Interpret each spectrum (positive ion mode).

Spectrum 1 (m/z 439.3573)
strong (>30%): 439.3574 [C30H47O2+ precursor]
medium (5-30%): 218.1274 95.0855 [C7H11+] 81.0697 [C6H9+] 379.2835 67.0541 [C5H7+] 403.3564 244.1430 121.1008 [C9H13+] 123.1170 [C9H15+]
Annotation: Tentative composition C30H47O2+. Retention 1112 s.

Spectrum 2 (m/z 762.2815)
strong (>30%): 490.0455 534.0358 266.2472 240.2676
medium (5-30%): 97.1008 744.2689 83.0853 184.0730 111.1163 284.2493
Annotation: Mass differences fit H2O to 744.2689. Low-mass fragments fit 111.1163 C8H15+, 97.1008 C7H13+, 83.0853 C6H11+. Retention 1114 s.

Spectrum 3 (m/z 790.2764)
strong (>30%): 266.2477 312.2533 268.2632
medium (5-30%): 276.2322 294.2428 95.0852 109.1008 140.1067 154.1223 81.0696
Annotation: Low-mass fragments fit 154.1223 C9H16NO+, 140.1067 C8H14NO+, 109.1008 C8H13+, 95.0852 C7H11+, 81.0696 C6H9+. Retention 1114 s.

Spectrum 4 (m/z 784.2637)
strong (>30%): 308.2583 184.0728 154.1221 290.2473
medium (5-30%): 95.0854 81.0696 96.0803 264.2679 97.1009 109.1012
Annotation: Low-mass fragments fit 154.1221 C9H16NO+, 109.1012 C8H13+, 97.1009 C7H13+, 96.0803 C6H10N+, 95.0854 C7H11+, 81.0696 C6H9+. Retention 1116 s.

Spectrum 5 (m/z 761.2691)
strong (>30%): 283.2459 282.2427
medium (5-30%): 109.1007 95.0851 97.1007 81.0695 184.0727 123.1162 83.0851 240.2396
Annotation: Tentative composition C33H46NO19+. The selected precursor is its M+1 isotope peak. Retention 1117 s.

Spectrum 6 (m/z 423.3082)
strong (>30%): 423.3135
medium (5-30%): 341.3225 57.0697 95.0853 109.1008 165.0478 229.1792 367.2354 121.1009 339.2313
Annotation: Low-mass fragments fit 121.1009 C9H13+, 109.1008 C8H13+, 95.0853 C7H11+, 57.0697 C4H9+. Retention 1117 s.

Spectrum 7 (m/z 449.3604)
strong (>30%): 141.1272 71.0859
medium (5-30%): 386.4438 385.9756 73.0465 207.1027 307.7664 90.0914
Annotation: Composition C26H50NaO4+; not identified further. This ion alone may not settle the call. Retention 1118 s.

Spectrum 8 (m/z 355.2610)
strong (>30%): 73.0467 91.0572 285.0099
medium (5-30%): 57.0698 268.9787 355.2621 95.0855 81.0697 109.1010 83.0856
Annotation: Tentative composition C22H36NaO2+. This ion alone may not settle the call. Some main peaks are unassigned, so the spectrum may be mixed. Retention 1118 s.

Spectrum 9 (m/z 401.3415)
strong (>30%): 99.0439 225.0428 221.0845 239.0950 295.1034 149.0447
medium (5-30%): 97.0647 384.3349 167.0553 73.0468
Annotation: Tentative composition C27H45O2+. Some main peaks are unassigned, so the spectrum may be mixed. Retention 1119 s.

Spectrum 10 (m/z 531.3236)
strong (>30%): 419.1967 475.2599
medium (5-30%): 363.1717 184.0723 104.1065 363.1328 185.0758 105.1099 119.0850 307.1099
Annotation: Mass differences fit C4H8 to 475.2599. Low-mass fragments fit 119.0850 C9H11+, 104.1065 C5H14NO+. Often a marker: 104.1065 (choline); isomers are possible. Retention 1119 s.

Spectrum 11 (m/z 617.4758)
strong (>30%): 617.4745 [C36H66NaO6+ precursor] 337.2343 [C18H34NaO4+] 339.2499 [C18H36NaO4+]
medium (5-30%): 102.1274
weak (<5%): 301.2117 116.9051 126.9626 [C2NaO5+]
Annotation: Tentative composition C36H66NaO6+. Retention 1119 s.

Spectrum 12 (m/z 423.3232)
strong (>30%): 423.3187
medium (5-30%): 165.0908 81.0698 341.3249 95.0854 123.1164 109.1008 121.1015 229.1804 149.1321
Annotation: Low-mass fragments fit 165.0908 C10H13O2+, 149.1321 C11H17+, 123.1164 C9H15+, 109.1008 C8H13+, 95.0854 C7H11+, 81.0698 C6H9+. Retention 1120 s.

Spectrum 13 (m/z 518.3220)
strong (>30%): 159.0651 [C7H11O4+] 381.3000 [C23H41O4+ (CH9NNaO3P lost)] 104.1070 [C5H14NO+]
medium (5-30%): 459.2481 [C21H41NaO7P+ (C3H9N lost)] 388.2119 462.2841 444.2744 387.2083 406.2224 146.9816 [C2H5NaO4P+]
Annotation: Probably LPC 16:0, C24H50NO7P, as [M+Na]+. Retention 1120 s.

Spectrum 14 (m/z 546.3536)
strong (>30%): 104.1068 [C5H14NO+] 487.2797 [C23H45NaO7P+ (C3H9N lost)]
medium (5-30%): 184.0731 546.3531 [C26H54NNaO7P+ precursor] 146.9814 [C2H5NaO4P+] 86.0963 [C5H12N+] 341.3066
weak (<5%): 159.0645 [C7H11O4+] 301.1794 89.0598
Annotation: Ion C26H54NNaO7P+, likely [M+Na]+ of C26H54NO7P; structure open. Likely class: Glycerophospholipids. Retention 1122 s.

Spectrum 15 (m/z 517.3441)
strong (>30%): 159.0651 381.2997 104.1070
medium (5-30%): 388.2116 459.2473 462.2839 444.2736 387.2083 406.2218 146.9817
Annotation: Low-mass fragments fit 159.0651 C7H11O4+, 104.1070 C5H14NO+. Often a marker: 104.1070 (choline); isomers are possible. Retention 1122 s.

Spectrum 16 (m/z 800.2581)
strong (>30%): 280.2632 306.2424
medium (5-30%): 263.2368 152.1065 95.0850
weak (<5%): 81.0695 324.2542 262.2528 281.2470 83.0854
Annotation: Low-mass fragments fit 152.1065 C9H14NO+, 95.0850 C7H11+. Retention 1123 s.

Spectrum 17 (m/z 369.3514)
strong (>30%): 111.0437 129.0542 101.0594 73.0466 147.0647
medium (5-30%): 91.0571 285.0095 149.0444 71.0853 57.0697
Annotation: Low-mass fragments fit 149.0444 C5H9O5+, 147.0647 C6H11O4+, 129.0542 C6H9O3+, 111.0437 C6H7O2+, 101.0594 C5H9O2+, 71.0853 C5H11+, 57.0697 C4H9+. Retention 1123 s.

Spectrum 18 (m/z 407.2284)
strong (>30%): 136.9723 [C3H5O2S2+] 182.9778 [C4H7O4S2+]
medium (5-30%): 351.1158 164.9669 [C4H5O3S2+] 351.2420 71.0854 [C5H11+] 57.0699 [C4H9+] 95.0854 [C7H11+] 295.1689 106.9616 [C2H3OS2+]
Annotation: Ion C20H39O4S2+, likely [M+H]+ of C20H38O4S2; structure open. Retention 1125 s.
Ranked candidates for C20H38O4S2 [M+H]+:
CCCCC(CC)COC(=O)CSSCC(=O)OCC(CC)CCCC 40%
CC(C)CCCCCOC(=O)CSSCC(=O)OCCCCCC(C)C 6%
octyl 2-[(2-octoxy-2-oxoethyl)disulfanyl]acetate, CCCCCCCCOC(=O)CSSCC(=O)OCCCCCCCC 4%
none of these 50%

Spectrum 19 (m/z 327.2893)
strong (>30%): 67.0540 [C5H7+] 85.0644 [C5H9O+] 113.0592 [C6H9O2+] 98.9838
medium (5-30%): 57.0697 [C4H9+] 95.0487 [C6H7O+] 71.0852 [C5H11+] 85.1008 [C6H13+] 95.0851 [C7H11+] 131.0699 [C6H11O3+ (C14H28 lost)]
Annotation: Ion C20H39O3+, likely [M+H]+ of C20H38O3; structure open. Likely class: Fatty Acyls. Retention 1125 s.
Ranked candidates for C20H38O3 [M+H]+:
tetradecyl 5-hydroxy-2-methylpent-2-enoate, CCCCCCCCCCCCCCOC(=O)C(C)=CCCO 18%
none of these 82%

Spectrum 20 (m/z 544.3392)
strong (>30%): 184.0731 [C5H15NO4P+] 104.1067 [C5H14NO+]
medium (5-30%): 485.2650 [C25H42O7P+ (C3H9N lost)] 544.3397 [C28H51NO7P+ precursor] 86.0962 [C5H12N+] 146.9814
weak (<5%): 526.3287 339.2889 102.1276 88.1116
Annotation: Probably LPC 20:4, C28H50NO7P, as [M+H]+. Retention 1125 s.

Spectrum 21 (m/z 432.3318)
strong (>30%): 159.0651 [C7H11O4+] 355.2841 [C21H39O4+ (C2H7NO2 lost)] 119.0855 [C9H11+]
medium (5-30%): 135.0804 [C9H11O+] 95.0855 [C7H11+] 239.2368 [C16H31O+ (C7H15NO5 lost)] 71.0856 [C5H11+] 109.1012 [C8H13+] 81.0699 [C6H9+] 83.0856 [C6H11+]
Annotation: Tentative composition C23H46NO6+. Retention 1126 s.

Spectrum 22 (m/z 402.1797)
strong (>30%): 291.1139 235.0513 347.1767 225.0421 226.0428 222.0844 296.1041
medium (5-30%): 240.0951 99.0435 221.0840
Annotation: Low-mass fragments fit 99.0435 C5H7O2+. Retention 1126 s.

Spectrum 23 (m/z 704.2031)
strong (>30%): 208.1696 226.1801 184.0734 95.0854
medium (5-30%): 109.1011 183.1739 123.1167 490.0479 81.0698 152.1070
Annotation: Low-mass fragments fit 152.1070 C9H14NO+, 123.1167 C9H15+, 109.1011 C8H13+, 95.0854 C7H11+, 81.0698 C6H9+. Retention 1126 s.

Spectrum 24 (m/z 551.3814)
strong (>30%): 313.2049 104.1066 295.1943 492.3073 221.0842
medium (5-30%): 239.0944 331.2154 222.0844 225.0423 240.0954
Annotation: Mass differences fit C3H9N to 492.3073. Low-mass fragments fit 104.1066 C5H14NO+. Often a marker: 104.1066 (choline); isomers are possible. Retention 1127 s.

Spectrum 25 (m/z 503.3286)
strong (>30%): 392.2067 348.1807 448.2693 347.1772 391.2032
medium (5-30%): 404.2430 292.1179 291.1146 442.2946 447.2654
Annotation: Composition C30H48O4P+; not identified further. A better scan would help confirm this. Some main peaks are unassigned, so the spectrum may be mixed. Retention 1127 s.

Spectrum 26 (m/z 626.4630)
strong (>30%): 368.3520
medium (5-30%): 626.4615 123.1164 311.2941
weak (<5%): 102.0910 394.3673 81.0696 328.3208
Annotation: Ranked ion formulas (unconfirmed): C35H64NO8+, score 0.88. If C35H64NO8+: fragments: 368.3520 C23H46NO2+, 311.2941 C20H39O2+, 123.1164 C9H15+, 102.0910 C5H12NO+. Retention 1127 s.

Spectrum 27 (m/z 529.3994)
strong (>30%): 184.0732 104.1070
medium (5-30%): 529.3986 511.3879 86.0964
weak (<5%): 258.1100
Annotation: Ranked ion formulas (unconfirmed): C32H53N2O4+, score 0.84. If C32H53N2O4+: peaks explained: 511.3879 C32H51N2O3+, 104.1070 C5H14NO+, 86.0964 C5H12N+. Retention 1128 s.

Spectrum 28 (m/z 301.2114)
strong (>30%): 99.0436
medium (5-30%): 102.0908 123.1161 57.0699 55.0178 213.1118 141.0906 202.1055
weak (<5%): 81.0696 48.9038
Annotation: Ranked ion formulas (unconfirmed): C15H29N2O4+, score 0.44. Low-mass fragments fit 141.0906 C8H13O2+, 123.1161 C9H15+, 102.0908 C5H12NO+, 99.0436 C5H7O2+, 57.0699 C4H9+, 55.0178 C3H3O+. Retention 1128 s.

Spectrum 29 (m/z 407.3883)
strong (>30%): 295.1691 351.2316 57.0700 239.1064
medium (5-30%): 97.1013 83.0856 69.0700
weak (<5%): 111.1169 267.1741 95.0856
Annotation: Low-mass fragments fit 97.1013 C7H13+, 83.0856 C6H11+, 69.0700 C5H9+, 57.0700 C4H9+. Retention 1129 s.

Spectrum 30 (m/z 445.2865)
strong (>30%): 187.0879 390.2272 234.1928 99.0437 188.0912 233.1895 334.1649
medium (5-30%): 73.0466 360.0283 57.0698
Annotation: Low-mass fragments fit 99.0437 C5H7O2+, 57.0698 C4H9+. Retention 1130 s.

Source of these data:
Sample origin: Homo sapiens
Mass spectrometer: Orbitrap Eclipse
Material: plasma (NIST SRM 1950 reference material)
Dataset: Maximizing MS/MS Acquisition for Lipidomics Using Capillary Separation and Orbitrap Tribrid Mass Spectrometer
Keywords: lipidomics, nanoLC, tribrid instrument
